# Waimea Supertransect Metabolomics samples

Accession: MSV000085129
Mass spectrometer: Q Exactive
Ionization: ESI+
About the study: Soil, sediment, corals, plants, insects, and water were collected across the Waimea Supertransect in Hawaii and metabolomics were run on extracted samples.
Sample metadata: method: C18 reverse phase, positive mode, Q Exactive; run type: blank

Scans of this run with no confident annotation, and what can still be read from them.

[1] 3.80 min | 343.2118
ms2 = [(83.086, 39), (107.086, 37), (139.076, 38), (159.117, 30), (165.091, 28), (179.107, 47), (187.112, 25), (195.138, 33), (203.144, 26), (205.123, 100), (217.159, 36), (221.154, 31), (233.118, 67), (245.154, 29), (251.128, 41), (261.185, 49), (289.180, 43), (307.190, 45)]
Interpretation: Likely formula C18H30O6 ([M+H]+, ion C18H31O6+).
Annotated peaks: 83.086 C6H11+ | 107.086 C8H11+ | 139.076 C8H11O2+ | 159.117 C12H15+ | 165.091 C10H13O2+ | 179.107 C11H15O2+ | 187.112 C13H15O+ | 195.138 C12H19O2+ | 217.159 C15H21O+ | 245.154 C16H21O2+ (C2H10O4 lost) | 261.185 C17H25O2+ (CH6O4 lost) | 289.180 C18H25O3+ (3 H2O lost)

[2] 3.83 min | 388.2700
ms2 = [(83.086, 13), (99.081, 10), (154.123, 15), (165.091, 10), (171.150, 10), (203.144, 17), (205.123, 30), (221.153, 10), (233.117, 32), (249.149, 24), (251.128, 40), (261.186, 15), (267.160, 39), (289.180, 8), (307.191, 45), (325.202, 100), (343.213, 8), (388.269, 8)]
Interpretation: Ion formula probably C20H38NO6+.
Annotated peaks: 83.086 C6H11+ | 99.081 C6H11O+ | 154.123 C9H16NO+ | 165.091 C10H13O2+ | 203.144 C14H19O+ | 205.123 C13H17O2+ | 261.186 C17H25O2+ | 307.191 C18H27O4+ (C2H11NO2 lost) | 325.202 C18H29O5+ (C2H9NO lost) | 343.213 C18H31O6+ (C2H7N lost) | 388.269 C20H38NO6+ precursor

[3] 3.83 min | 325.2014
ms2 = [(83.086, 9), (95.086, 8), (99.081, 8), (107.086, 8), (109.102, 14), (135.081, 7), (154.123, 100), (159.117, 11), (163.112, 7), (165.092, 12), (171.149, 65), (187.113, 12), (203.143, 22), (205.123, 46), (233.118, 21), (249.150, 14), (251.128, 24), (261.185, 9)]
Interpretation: The ion is C18H29O5+. A better scan would help confirm this. Much of the strong signal is not assigned to this ion.

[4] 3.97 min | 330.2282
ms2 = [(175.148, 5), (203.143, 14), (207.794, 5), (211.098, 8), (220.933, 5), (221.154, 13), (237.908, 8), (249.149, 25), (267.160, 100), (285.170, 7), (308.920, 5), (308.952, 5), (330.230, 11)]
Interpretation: [M+NH4]+ of C17H28O5; best candidate, uncertain: Arteether, CCOC1OC2OC3(C)CCC4C(C)CCC(C1C)C24OO3.
Chance of each structure for C17H28O5 [M+NH4]+: Arteether, CCOC1OC2OC3(C)CCC4C(C)CCC(C1C)C24OO3, p=0.62 | ethyl 4,5-dioxo-2,3-dipentyloxolane-2-carboxylate, CCCCCC1C(=O)C(=O)OC1(CCCCC)C(=O)OCC, p=0.05 | CCOC1CC2C(C)CCC3C(C)COC4OC1(C)OOC432, p=0.04 | not listed, p=0.29
Annotated peaks: 175.148 C13H19+ | 203.143 C14H19O+ | 221.154 C14H21O2+ | 249.149 C15H21O3+ (C2H11NO2 lost) | 267.160 C15H23O4+ (C2H9NO lost) | 285.170 C15H25O5+ (C2H7N lost) | 330.230 C17H32NO5+ precursor

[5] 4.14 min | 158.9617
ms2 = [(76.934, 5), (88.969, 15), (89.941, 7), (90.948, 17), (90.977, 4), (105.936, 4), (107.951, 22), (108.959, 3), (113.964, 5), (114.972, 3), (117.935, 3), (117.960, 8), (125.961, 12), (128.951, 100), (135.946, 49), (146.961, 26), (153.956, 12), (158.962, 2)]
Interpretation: Likely inorganic or metal-containing ion.

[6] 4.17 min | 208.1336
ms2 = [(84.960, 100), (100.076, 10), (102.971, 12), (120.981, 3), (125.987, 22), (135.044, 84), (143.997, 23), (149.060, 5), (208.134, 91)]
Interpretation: The ion is C12H18NO2+.

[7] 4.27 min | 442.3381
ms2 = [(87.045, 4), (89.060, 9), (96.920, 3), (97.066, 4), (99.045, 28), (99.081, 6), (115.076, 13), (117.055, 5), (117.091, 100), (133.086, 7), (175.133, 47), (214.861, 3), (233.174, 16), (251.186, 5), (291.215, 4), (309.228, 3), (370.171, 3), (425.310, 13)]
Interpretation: [M+NH4]+ of C21H44O8; best candidate, uncertain: PPG (7), CC(O)COC(C)COC(C)COC(C)COC(C)COC(C)COC(C)CO.
Chance of each structure for C21H44O8 [M+NH4]+: PPG (7), CC(O)COC(C)COC(C)COC(C)COC(C)COC(C)COC(C)CO, p=0.66 | CC(O)COCC(C)OCC(C)OCC(C)OCC(C)OCC(C)OCC(C)O, p=0.04 | not listed, p=0.30
Annotated peaks: 87.045 C4H7O2+ | 89.060 C4H9O2+ | 97.066 C6H9O+ | 99.045 C5H7O2+ | 99.081 C6H11O+ | 115.076 C6H11O2+ | 117.055 C5H9O3+ | 117.091 C6H13O2+ | 133.086 C6H13O3+ | 175.133 C9H19O3+ | 251.186 C12H27O5+

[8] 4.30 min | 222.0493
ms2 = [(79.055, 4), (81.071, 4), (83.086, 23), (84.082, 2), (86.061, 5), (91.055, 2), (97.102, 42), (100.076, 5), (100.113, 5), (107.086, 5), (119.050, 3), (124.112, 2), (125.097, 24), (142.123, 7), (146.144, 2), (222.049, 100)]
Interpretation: [M+H]+ of C8H16BrNO; best candidate, uncertain: 8-bromooctanamide, NC(=O)CCCCCCCBr. Likely class: Fatty Acyls.
Chance of each structure for C8H16BrNO [M+H]+: 8-bromooctanamide, NC(=O)CCCCCCCBr, p=0.51 | not listed, p=0.49
Annotated peaks: 79.055 C6H7+ | 81.071 C6H9+ | 83.086 C6H11+ | 86.061 C4H8NO+ | 97.102 C7H13+ | 100.076 C5H10NO+ | 100.113 C6H14N+ | 107.086 C8H11+ | 124.112 C8H14N+ (H3BrO lost) | 142.123 C8H16NO+ (HBr lost) | 222.049 C8H17BrNO+ precursor

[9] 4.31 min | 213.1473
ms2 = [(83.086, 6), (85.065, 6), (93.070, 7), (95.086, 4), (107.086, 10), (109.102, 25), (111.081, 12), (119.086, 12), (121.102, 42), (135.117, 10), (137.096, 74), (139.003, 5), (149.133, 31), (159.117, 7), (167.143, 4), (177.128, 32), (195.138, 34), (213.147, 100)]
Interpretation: Losses from the precursor: H2O to 195.138, 2 H2O to 177.128, CH2O2 + H2O to 149.133. Small ions: 149.133 C11H17+, 135.117 C10H15+, 121.102 C9H13+, 111.081 C7H11O+, 109.102 C8H13+, 107.086 C8H11+, 95.086 C7H11+, 93.070 C7H9+, 85.065 C5H9O+, 83.086 C6H11+.

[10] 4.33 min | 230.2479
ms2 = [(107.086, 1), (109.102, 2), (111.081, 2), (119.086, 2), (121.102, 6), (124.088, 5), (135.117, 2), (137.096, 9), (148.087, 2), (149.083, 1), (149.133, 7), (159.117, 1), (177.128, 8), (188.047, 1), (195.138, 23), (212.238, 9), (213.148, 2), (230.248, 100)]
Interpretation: Ion formula probably C14H32NO+.

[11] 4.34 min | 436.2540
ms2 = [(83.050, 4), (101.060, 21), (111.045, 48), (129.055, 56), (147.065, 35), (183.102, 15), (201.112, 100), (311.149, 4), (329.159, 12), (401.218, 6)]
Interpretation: Likely (AA-BD)2 linear, O=C(O)CCCCC(=O)OCCCCOC(=O)CCCCC(=O)OCCCCO (C20H34O9, [M+NH4]+).
Chance of each structure for C20H34O9 [M+NH4]+: (AA-BD)2 linear, O=C(O)CCCCC(=O)OCCCCOC(=O)CCCCC(=O)OCCCCO, p=0.82 | not listed, p=0.18
Annotated peaks: 101.060 C5H9O2+ (piece *CCCCC(=O)O) | 111.045 C6H7O2+ | 129.055 C6H9O3+ | 147.065 C6H11O4+ (piece *OC(=O)CCCCC(=O)O) | 183.102 C10H15O3+ | 201.112 C10H17O4+ | 401.218 C20H33O8+ (H2O + NH3 lost)

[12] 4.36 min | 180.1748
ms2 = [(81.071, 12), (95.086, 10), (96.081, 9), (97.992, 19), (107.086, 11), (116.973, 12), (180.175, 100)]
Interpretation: The ion is C12H22N+. Possibly formed in the source.
Annotated peaks: 81.071 C6H9+ (C6H13N lost) | 95.086 C7H11+ (C5H11N lost) | 96.081 C6H10N+ (C6H12 lost) | 107.086 C8H11+ (C4H11N lost) | 180.175 C12H22N+ precursor

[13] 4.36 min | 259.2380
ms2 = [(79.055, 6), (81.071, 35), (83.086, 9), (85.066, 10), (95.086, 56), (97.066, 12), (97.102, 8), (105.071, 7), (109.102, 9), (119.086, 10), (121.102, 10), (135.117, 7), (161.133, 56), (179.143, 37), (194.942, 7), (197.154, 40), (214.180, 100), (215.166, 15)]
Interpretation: Losses from the precursor: C2H7N to 214.180. Small ions: 97.102 C7H13+, 85.066 C5H9O+, 83.086 C6H11+.

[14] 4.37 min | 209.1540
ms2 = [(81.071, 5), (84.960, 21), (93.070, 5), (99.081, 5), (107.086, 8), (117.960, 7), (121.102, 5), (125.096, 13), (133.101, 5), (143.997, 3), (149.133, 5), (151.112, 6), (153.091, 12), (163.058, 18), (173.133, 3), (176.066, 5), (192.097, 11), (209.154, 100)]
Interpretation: The ion is C13H21O2+.
Annotated peaks: 81.071 C6H9+ | 93.070 C7H9+ | 99.081 C6H11O+ | 107.086 C8H11+ | 121.102 C9H13+ (C4H8O2 lost) | 125.096 C8H13O+ (C5H8O lost) | 133.101 C10H13+ (C3H8O2 lost) | 149.133 C11H17+ (C2H4O2 lost) | 151.112 C10H15O+ (C3H6O lost) | 153.091 C9H13O2+ (C4H8 lost) | 173.133 C13H17+ (2 H2O lost) | 209.154 C13H21O2+ precursor

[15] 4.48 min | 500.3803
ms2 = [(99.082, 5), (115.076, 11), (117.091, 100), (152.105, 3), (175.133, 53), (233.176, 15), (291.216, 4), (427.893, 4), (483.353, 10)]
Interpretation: [M+NH4]+ of C24H50O9; best candidate, uncertain: PPG (8), CC(O)COC(C)COC(C)COC(C)COC(C)COC(C)COC(C)COC(C)CO.
Chance of each structure for C24H50O9 [M+NH4]+: PPG (8), CC(O)COC(C)COC(C)COC(C)COC(C)COC(C)COC(C)COC(C)CO, p=0.66 | OCCCOCCCOCCCOCCCOCCCOCCCOCCCOCCCO, p=0.05 | CC(O)COC(C)COC(C)COC(C)COCC(C)OCC(C)OCC(C)OCC(C)O, p=0.04 | not listed, p=0.25
Annotated peaks: 99.082 C6H11O+ | 115.076 C6H11O2+ | 117.091 C6H13O2+ | 175.133 C9H19O3+ | 233.176 C12H25O4+

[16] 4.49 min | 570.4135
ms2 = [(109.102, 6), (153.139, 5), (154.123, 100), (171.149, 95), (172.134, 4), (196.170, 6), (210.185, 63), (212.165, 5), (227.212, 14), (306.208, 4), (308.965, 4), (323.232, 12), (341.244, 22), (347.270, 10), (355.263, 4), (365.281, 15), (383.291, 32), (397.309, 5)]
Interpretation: Ion formula probably C30H56N3O7+.
Annotated peaks: 109.102 C8H13+ | 153.139 C9H17N2+ | 154.123 C9H16NO+ | 171.149 C9H19N2O+ | 172.134 C9H18NO2+ | 196.170 C12H22NO+ | 210.185 C13H24NO+ | 212.165 C12H22NO2+ | 227.212 C13H27N2O+ | 306.208 C18H28NO3+ | 341.244 C18H33N2O4+ | 347.270 C21H35N2O2+ | 365.281 C21H37N2O3+ | 383.291 C21H39N2O4+ | 397.309 C22H41N2O4+

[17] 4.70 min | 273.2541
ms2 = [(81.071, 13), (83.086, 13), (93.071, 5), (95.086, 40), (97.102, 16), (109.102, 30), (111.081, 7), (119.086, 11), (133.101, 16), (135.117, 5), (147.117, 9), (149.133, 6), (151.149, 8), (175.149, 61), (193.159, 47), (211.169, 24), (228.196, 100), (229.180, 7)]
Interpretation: Candidate ion formulas, none certain: C15H33N2O2+ 0.15. Losses from the precursor: C2H7N to 228.196. Small ions: 151.149 C11H19+, 109.102 C8H13+, 97.102 C7H13+, 95.086 C7H11+, 83.086 C6H11+, 81.071 C6H9+.

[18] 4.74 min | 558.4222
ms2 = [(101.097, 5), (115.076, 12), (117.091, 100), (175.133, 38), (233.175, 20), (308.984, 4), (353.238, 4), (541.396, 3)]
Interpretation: [M+NH4]+ of C27H56O10; best candidate, uncertain: PPG (9), CC(O)COC(C)COC(C)COC(C)COC(C)COC(C)COC(C)COC(C)COC(C)CO.
Chance of each structure for C27H56O10 [M+NH4]+: PPG (9), CC(O)COC(C)COC(C)COC(C)COC(C)COC(C)COC(C)COC(C)COC(C)CO, p=0.56 | not listed, p=0.44
Annotated peaks: 101.097 C6H13O+ | 115.076 C6H11O2+ | 117.091 C6H13O2+ | 175.133 C9H19O3+ | 233.175 C12H25O4+

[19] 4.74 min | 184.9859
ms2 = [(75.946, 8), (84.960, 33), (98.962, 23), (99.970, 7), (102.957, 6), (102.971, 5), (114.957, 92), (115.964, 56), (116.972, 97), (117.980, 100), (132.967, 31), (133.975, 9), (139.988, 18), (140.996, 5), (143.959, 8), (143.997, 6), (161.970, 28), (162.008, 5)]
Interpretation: Likely inorganic or metal-containing ion.

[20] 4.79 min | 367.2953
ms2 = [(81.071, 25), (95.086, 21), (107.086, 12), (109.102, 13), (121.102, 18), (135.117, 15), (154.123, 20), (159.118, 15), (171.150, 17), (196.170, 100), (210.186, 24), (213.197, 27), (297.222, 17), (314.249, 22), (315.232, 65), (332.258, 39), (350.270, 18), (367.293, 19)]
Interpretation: Losses from the precursor: NH3 to 350.270. Small ions: 171.150 C9H19N2O+, 159.118 C12H15+, 154.123 C9H16NO+, 135.117 C10H15+, 121.102 C9H13+, 109.102 C8H13+, 107.086 C8H11+, 95.086 C7H11+, 81.071 C6H9+.

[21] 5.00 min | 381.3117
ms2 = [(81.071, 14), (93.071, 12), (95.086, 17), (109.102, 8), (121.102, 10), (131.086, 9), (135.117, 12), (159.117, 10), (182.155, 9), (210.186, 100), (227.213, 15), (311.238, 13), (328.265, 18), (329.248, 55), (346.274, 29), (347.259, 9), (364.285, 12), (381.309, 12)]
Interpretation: Ion formula probably C22H41N2O3+. A better scan would help confirm this.
Annotated peaks: 81.071 C6H9+ | 93.071 C7H9+ | 95.086 C7H11+ | 109.102 C8H13+ | 121.102 C9H13+ | 131.086 C10H11+ | 135.117 C10H15+ | 159.117 C12H15+ | 182.155 C11H20NO+ | 210.186 C13H24NO+ | 227.213 C13H27N2O+ | 328.265 C22H34NO+ (2 H2O + NH3 lost) | 381.309 C22H41N2O3+ precursor

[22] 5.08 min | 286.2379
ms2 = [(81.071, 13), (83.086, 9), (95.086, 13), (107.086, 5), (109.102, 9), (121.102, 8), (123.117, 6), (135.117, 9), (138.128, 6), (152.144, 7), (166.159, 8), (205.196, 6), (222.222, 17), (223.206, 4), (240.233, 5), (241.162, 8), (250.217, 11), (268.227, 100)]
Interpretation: Tentatively Gly-C14:0, CCCCCCCCCCCCCC(=O)NCC(=O)O or a related isomer (C16H31NO3, [M+H]+).
Annotated peaks: 81.071 C6H9+ | 83.086 C6H11+ | 95.086 C7H11+ | 107.086 C8H11+ | 109.102 C8H13+ | 121.102 C9H13+ | 123.117 C9H15+ | 135.117 C10H15+ | 138.128 C9H16N+ | 152.144 C10H18N+ | 166.159 C11H20N+ | 205.196 C15H25+ (CH7NO3 lost) | 222.222 C15H28N+ (CH2O2 + H2O lost) | 223.206 C15H27O+ (CH5NO2 lost) | 240.233 C15H30NO+ (CH2O2 lost) | 250.217 C16H28NO+ (2 H2O lost) | 268.227 C16H30NO2+ (H2O lost)

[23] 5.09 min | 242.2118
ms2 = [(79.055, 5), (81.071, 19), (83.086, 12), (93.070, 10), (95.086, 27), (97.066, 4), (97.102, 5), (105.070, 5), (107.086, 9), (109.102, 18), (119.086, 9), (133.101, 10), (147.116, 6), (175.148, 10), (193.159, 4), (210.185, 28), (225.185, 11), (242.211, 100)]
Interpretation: The ion is C14H28NO2+.
Annotated peaks: 79.055 C6H7+ | 81.071 C6H9+ | 83.086 C6H11+ | 93.070 C7H9+ | 95.086 C7H11+ | 97.066 C6H9O+ | 97.102 C7H13+ | 105.070 C8H9+ | 107.086 C8H11+ | 109.102 C8H13+ | 119.086 C9H11+ | 133.101 C10H13+ | 175.148 C13H19+ (CH9NO2 lost) | 193.159 C13H21O+ (CH7NO lost) | 225.185 C14H25O2+ (NH3 lost) | 242.211 C14H28NO2+ precursor

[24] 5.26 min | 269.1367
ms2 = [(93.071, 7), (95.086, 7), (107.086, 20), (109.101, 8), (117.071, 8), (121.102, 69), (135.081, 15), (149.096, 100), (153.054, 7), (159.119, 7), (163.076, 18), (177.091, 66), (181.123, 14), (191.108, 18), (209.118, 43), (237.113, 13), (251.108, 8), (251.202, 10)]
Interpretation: Small ions: 121.102 C9H13+, 117.071 C9H9+, 109.101 C8H13+, 107.086 C8H11+, 95.086 C7H11+, 93.071 C7H9+.

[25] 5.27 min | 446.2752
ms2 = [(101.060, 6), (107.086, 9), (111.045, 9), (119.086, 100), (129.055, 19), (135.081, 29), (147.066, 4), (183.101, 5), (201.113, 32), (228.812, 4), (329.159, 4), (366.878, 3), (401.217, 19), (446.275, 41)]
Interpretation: Likely formula C22H36O8 ([M+NH4]+, ion C22H40NO8+). A better scan would help confirm this.
Annotated peaks: 101.060 C5H9O2+ | 107.086 C8H11+ | 111.045 C6H7O2+ | 119.086 C9H11+ | 129.055 C6H9O3+ | 135.081 C9H11O+ | 147.066 C6H11O4+ | 201.113 C10H17O4+ | 446.275 C22H40NO8+ precursor
